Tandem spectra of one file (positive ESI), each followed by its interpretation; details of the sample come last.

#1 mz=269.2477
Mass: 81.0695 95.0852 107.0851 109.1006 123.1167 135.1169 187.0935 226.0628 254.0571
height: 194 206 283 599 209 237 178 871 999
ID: Tentative composition C17H33O2+. The call may need more than this one scan. It comes off at 16.5 min.

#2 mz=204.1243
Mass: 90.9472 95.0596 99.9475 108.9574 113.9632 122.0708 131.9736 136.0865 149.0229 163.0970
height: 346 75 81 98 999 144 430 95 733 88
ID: Tentative composition C10H14N5+. The call may need more than this one scan. Much of the strong signal is not assigned to this ion. It comes off at 16.5 min.

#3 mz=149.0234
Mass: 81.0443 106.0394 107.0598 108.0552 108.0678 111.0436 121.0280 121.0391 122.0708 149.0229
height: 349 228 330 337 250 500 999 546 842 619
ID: Ion formula C8H5O3+; adduct and structure open. Much of the strong signal is not assigned to this ion. It comes off at 16.5 min.

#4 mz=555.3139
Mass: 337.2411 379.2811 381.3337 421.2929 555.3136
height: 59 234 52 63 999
ann: - [C21H40NaO4+] - [C25H41O5+] [C27H48NaO10+ (precursor)]
ID: Tentative composition C27H48NaO10+. It comes off at 16.6 min.

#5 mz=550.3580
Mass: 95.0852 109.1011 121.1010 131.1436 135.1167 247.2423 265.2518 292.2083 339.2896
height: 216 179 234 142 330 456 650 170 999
ann: [C7H11+] [C8H13+] [C9H13+] [C8H19O+] [C10H15+] - [C18H33O+] - -
ID: C27H52NO10+; most likely C27H48O10 as [M+NH4]+. No structure assigned. It comes off at 16.6 min.
Chance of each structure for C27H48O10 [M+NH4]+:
- CCCCCCCCC=CCCCCCCCC(=O)OCC(O)COC1OC(C(=O)O)C(O)C(O)C1O (in silico) (0.06)
- CCCCCCCCC=CCCCCCCCC(=O)OCC(CO)OC1OC(C(=O)O)C(O)C(O)C1O (in silico) (0.06)
- something else (0.88)

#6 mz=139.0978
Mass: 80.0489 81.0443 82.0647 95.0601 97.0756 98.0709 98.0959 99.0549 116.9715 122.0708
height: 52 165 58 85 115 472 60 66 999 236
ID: Ion formula C6H11N4+; adduct and structure open. Much of the strong signal is not assigned to this ion. It comes off at 16.6 min.

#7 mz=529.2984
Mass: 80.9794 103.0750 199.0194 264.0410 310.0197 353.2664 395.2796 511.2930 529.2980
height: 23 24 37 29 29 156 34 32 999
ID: C25H46NaO10+; most likely C25H46O10 as [M+Na]+. No structure assigned. It comes off at 16.7 min.

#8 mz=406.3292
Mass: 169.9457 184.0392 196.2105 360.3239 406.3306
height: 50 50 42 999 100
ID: C23H45NNaO3+; most likely C23H45NO3 as [M+Na]+. No structure assigned. It comes off at 16.9 min.

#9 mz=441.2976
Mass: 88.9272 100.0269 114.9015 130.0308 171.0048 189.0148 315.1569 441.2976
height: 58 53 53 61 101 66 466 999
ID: Ion formula C26H42NaO4+; adduct and structure open. It comes off at 17.0 min.

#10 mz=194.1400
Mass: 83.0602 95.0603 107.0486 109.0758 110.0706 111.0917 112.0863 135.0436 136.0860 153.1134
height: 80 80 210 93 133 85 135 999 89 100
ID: Tentative composition C9H16N5+. Much of the strong signal is not assigned to this ion. It comes off at 17.1 min.

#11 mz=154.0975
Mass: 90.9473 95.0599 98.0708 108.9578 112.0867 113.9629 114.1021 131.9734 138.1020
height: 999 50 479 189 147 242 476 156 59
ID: Tentative composition C7H12N3O+. Much of the strong signal is not assigned to this ion. It comes off at 17.1 min.

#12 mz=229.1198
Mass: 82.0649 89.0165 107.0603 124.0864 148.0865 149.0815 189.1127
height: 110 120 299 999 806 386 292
ann: [C5H8N+] - [C6H7N2+] [C6H10N3+] [C8H10N3+ loss of C3H3N3] [C7H9N4+ loss of C4H4N2] [C10H13N4+ loss of CN2]
ID: Tentative composition C11H13N6+. It comes off at 17.1 min.
Chance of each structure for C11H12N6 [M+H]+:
- Cc1cc(C)nc(Nc2c(C#N)cnn2C)n1 (0.07)
- Cc1cc(C)nc(-n2nc(C)c(C#N)c2N)n1 (0.04)
- something else (0.89)

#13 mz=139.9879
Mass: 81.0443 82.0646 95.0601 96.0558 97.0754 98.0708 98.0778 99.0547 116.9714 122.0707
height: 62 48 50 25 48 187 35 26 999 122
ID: Unknown. It comes off at 17.1 min.

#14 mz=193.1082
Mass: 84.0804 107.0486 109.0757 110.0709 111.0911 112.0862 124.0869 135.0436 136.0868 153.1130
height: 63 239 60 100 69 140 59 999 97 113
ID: By mass alone: 153.1130 C7H13N4+, 136.0868 C7H10N3+, 124.0869 C6H10N3+, 112.0862 C5H10N3+, 111.0911 C6H11N2+, 110.0709 C5H8N3+, 109.0757 C6H9N2+, 84.0804 C5H10N+. It comes off at 17.2 min.

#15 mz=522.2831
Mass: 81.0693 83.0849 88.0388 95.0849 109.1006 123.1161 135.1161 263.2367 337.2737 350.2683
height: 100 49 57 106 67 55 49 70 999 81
ann: [C6H9+] [C6H11+] [C3H6NO2+] [C7H11+] [C8H13+] [C9H15+] [C10H15+] [C18H31O+] - [C21H36NO3+]
ID: C24H45NO9P+; most likely C24H44NO9P as [M+H]+. No structure assigned. It comes off at 17.3 min.

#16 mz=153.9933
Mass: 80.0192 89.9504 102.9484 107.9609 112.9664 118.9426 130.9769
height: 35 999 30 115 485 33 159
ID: Likely inorganic or metal-containing ion. It comes off at 17.3 min.

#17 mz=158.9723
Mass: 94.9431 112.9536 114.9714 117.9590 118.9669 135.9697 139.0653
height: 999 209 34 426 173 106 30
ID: Likely inorganic or metal-containing ion. It comes off at 17.3 min.

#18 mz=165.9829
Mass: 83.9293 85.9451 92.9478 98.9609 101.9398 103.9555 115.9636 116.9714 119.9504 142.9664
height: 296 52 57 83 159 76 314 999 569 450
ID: Likely inorganic or metal-containing ion. It comes off at 17.4 min.

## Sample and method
Species: Sorghum bicolor
Instrument: Orbitrap Fusion
Method: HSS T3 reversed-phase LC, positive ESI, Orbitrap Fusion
Material: root
Strain: accession PI56
Study: Sorghum Root Metabolomics
Tags: Sorghum, root, plant
MassIVE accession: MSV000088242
